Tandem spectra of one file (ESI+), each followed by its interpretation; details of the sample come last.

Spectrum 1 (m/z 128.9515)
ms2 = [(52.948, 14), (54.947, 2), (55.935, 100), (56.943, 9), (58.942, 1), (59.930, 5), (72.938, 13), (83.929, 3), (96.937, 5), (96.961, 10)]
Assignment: Reads as inorganic or metal-containing ion. Confidence 0.80.

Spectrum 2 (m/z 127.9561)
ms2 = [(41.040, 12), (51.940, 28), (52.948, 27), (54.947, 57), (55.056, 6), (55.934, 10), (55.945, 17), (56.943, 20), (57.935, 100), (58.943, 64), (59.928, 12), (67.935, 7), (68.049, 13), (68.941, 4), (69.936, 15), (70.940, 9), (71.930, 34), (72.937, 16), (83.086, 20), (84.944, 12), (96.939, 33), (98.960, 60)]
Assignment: Reads as inorganic or metal-containing ion. Confidence 0.80.

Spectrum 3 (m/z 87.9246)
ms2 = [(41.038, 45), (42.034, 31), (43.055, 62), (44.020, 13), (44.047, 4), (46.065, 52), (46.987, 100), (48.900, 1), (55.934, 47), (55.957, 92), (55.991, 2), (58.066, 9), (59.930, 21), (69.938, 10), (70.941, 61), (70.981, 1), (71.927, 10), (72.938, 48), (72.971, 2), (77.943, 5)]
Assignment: Reads as inorganic or metal-containing ion. Confidence 0.80.

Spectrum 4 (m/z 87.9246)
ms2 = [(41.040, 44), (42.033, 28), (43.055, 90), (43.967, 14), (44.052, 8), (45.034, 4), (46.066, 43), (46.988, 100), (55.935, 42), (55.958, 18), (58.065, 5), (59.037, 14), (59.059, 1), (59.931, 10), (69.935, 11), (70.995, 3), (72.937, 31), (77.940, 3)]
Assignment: Mass differences fit CO to 59.931.

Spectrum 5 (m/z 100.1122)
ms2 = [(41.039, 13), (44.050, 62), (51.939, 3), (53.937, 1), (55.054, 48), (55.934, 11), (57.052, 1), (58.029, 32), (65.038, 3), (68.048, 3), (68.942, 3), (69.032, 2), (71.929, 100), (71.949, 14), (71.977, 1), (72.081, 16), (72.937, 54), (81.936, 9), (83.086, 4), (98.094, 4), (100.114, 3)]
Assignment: Mass differences fit C2H4 to 72.081, C2H7N to 55.054, C4H8 to 44.050, C3H9N to 41.039. C6H14N+; most likely C6H13N as [M+H]+. No structure assigned. Some main peaks are unassigned, so the spectrum may be mixed.

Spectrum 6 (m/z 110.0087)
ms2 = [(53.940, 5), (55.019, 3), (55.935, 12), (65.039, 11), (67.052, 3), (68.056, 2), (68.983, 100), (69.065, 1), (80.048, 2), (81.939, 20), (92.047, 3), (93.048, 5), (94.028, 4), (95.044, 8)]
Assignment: Reads as inorganic or metal-containing ion. Confidence 0.80.

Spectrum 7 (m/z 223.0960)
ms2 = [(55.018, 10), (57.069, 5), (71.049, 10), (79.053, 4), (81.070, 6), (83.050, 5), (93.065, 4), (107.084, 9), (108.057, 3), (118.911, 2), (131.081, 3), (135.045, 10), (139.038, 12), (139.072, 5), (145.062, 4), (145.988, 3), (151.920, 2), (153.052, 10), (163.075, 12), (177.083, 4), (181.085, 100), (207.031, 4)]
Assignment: Mass differences fit C2H2O to 181.085, C2H4O2 to 163.075. Peaks explained: 181.085 C10H13O3+, 163.075 C10H11O2+, 139.038 C7H7O3+, 55.018 C3H3O+. The ion is C12H15O4+. Likely class: Fatty Acyls. Confidence 1.00.
Candidates for C12H16O5 [M+H-H2O]+, with the chance of each: CMPF, CCCc1oc(CCC(=O)O)c(C(=O)O)c1C: 0.30 | none of these: 0.70

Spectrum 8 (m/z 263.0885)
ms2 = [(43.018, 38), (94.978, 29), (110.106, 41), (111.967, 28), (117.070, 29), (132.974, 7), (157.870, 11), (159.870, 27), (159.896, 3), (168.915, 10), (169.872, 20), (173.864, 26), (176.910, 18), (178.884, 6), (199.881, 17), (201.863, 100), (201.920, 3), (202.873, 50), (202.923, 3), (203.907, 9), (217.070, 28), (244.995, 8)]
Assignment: Low-mass fragments fit 117.070 C9H9+, 43.018 C2H3O+.

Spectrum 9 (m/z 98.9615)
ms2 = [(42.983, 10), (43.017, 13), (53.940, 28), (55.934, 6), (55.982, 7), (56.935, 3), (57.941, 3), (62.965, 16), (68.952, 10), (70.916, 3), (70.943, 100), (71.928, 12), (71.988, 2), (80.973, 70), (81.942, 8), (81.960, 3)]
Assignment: Reads as inorganic or metal-containing ion. Confidence 0.80.

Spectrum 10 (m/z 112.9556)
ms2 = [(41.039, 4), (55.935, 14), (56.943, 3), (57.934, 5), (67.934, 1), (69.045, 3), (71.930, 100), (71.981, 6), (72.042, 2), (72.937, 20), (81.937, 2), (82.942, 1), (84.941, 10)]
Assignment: Reads as inorganic or metal-containing ion. Confidence 0.80.

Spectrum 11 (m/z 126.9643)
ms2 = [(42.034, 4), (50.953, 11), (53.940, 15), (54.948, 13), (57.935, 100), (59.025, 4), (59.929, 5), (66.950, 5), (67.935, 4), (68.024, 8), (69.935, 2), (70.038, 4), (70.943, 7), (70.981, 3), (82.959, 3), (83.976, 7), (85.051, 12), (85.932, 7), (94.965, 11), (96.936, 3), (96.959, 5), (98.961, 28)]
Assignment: Reads as inorganic or metal-containing ion. Confidence 0.80.

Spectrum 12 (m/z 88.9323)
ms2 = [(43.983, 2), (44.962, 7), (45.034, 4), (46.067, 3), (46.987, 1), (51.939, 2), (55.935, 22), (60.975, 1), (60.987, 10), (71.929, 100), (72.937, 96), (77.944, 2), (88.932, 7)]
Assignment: Reads as inorganic or metal-containing ion. Confidence 0.80.

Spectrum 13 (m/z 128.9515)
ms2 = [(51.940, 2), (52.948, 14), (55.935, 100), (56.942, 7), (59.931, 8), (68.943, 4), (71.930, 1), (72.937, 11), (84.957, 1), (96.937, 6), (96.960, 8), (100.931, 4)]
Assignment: Reads as inorganic or metal-containing ion. Confidence 0.80.

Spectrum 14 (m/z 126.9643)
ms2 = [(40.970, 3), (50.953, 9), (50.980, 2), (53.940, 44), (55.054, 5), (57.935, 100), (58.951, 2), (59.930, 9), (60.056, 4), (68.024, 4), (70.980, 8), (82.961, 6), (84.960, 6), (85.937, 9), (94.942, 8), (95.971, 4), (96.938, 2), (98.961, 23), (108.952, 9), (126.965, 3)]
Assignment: Reads as inorganic or metal-containing ion. Confidence 0.80.

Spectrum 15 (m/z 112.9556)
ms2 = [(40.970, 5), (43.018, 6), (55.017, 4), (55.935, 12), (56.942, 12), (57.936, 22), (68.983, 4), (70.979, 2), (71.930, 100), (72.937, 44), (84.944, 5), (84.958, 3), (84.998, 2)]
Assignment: Reads as inorganic or metal-containing ion. Confidence 0.80.

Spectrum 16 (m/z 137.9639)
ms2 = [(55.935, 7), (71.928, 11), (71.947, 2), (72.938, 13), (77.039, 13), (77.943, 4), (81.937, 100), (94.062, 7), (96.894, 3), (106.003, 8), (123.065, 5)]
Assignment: Reads as inorganic or metal-containing ion. Confidence 0.80.

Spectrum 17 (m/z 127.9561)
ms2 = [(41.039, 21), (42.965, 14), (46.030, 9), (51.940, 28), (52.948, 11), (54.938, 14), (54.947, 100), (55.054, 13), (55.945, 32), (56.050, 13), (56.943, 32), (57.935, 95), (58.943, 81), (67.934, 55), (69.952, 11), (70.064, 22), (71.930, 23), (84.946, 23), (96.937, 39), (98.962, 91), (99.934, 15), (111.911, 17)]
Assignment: Reads as inorganic or metal-containing ion. Confidence 0.80.

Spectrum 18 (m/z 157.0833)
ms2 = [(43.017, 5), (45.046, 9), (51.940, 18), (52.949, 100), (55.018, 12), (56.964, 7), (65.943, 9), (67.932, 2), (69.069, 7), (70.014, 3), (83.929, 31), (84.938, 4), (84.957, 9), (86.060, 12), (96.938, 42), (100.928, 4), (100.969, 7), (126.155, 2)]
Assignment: Reads as inorganic or metal-containing ion. Confidence 0.80.

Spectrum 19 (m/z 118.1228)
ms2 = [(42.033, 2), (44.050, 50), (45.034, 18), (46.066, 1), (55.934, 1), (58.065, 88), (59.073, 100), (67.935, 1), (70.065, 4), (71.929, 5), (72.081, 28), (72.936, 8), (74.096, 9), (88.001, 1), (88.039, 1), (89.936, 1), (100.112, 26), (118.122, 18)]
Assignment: Mass differences fit H2O to 100.112, C2H6O to 72.081. Fragments: 100.112 C6H14N+, 72.081 C4H10N+, 58.065 C3H8N+, 44.050 C2H6N+. Likely N,N-Diethylethanolamine, CCN(CC)CCO (C6H15NO, [M+H]+). Likely class: Organonitrogen compounds. Confidence 0.80.
Candidates for C6H15NO [M+H]+, with the chance of each: N,N-Diethylethanolamine, CCN(CC)CCO: 0.80 | none of these: 0.20

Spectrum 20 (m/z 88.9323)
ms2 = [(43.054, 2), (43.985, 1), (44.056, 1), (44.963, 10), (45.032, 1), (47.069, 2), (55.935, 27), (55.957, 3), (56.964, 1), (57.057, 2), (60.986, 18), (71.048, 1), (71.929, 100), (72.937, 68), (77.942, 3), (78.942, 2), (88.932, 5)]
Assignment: Reads as inorganic or metal-containing ion. Confidence 0.80.

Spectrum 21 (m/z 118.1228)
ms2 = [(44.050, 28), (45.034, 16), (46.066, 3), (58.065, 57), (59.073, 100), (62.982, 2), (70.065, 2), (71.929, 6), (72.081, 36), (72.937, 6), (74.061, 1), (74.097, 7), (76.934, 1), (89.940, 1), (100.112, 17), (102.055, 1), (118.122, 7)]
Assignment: Mass differences fit H2O to 100.112, C2H6O to 72.081. Fragments: 72.081 C4H10N+, 58.065 C3H8N+. Likely N,N-Diethylethanolamine, CCN(CC)CCO (C6H15NO, [M+H]+). Likely class: Organonitrogen compounds. Confidence 0.80.
Candidates for C6H15NO [M+H]+, with the chance of each: N,N-Diethylethanolamine, CCN(CC)CCO: 0.80 | none of these: 0.20

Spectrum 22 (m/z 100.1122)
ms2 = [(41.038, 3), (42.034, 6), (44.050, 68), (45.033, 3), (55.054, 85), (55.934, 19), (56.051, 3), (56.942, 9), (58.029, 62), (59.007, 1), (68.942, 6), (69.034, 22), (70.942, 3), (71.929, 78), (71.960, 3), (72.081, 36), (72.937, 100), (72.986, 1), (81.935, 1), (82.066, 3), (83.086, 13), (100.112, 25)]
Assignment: Mass differences fit NH3 to 83.086, C2H4 to 72.081, C2H7N to 55.054, C4H8 to 44.050. Assigned ions: 72.081 C4H10N+, 55.054 C4H7+, 44.050 C2H6N+. C6H14N+; most likely C6H13N as [M+H]+. No structure assigned. Some main peaks are unassigned, so the spectrum may be mixed.

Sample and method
Species: Homo sapiens
MS platform: 6545 Q-TOF LC/MS
Study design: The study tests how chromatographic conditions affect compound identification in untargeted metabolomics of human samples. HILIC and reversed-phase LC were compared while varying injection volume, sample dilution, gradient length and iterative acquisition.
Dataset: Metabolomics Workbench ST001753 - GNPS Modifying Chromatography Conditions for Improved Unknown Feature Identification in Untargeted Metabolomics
